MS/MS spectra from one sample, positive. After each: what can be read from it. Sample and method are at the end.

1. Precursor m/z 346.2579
Large at m/z 87.0431 [C4H7O2+] 151.1130 211.1333 346.2588 [C18H36NO5+ (precursor)].
Small at m/z 81.0673 88.0723 91.0496 93.0688 [C7H9+] 95.0509 107.0859 [C8H11+] 115.0745 [C6H11O2+] 131.0832 133.0645 [C9H9O+] 139.0738 149.0964 [C10H13O+] 165.9527 167.1371 169.1205 173.9821 190.1105 191.1753 208.0875 260.2308 261.2276 269.1363 271.1480 274.2224 294.2443 303.0859 304.0670 311.2272 313.1756 321.9915 327.1288 327.2018 335.1504.
Annotation: Ion formula probably C18H36NO5+. Estimated probability 0.60. Retention time: 4.4 min.

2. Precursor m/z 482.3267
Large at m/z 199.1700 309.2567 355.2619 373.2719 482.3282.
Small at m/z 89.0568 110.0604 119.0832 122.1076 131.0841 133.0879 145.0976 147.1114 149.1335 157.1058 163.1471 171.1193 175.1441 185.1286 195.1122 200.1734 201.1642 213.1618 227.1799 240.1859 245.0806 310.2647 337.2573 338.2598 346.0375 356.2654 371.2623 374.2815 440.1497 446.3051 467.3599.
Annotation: Fragments with one fitting formula: 163.1471 C12H19+, 110.0604 C6H8NO+. Formula: undetermined. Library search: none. Retention time: 5.8 min.

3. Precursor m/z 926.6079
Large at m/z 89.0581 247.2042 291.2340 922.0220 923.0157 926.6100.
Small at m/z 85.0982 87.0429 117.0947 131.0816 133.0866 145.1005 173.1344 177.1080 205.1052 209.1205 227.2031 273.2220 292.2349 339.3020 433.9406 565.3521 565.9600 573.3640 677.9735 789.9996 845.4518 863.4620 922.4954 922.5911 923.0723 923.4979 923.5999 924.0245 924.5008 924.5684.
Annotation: Fragments with one fitting formula: 145.1005 C11H13+, 133.0866 C6H13O3+, 87.0429 C4H7O2+. Formula: undetermined. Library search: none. Retention time: 6.8 min.

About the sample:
Organism or sample type: Homo sapiens
Mass spectrometer: maXis
Study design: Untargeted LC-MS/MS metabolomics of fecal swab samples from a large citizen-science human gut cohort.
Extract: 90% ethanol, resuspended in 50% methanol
Material: feces
Title: AmericanGut3K dataset
